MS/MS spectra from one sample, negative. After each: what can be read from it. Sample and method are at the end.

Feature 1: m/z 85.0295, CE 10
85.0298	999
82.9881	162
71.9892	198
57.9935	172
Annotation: Best ion formula, uncertain: C4H5O2-. The spectrum may be mixed. Observed at 8.0 min.

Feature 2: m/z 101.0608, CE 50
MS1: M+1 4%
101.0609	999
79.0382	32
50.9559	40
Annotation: Composition C5H9O2-; not identified further. A better scan would help confirm this. Observed at 8.1 min.

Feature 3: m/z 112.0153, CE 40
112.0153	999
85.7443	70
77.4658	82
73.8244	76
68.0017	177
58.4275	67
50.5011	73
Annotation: Composition C3H2N3O2-; not identified further. A better scan would help confirm this. The spectrum may be mixed. Observed at 8.0 min.

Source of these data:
MS platform: Thermo Orbitrap Exploris 120
Sample: run type: pooled QC; material: Colon; chromatography: HILIC; Atlantis Premier BEH Z-HILIC Column (2.1 × 100 mm, 1.7 μm)
Title: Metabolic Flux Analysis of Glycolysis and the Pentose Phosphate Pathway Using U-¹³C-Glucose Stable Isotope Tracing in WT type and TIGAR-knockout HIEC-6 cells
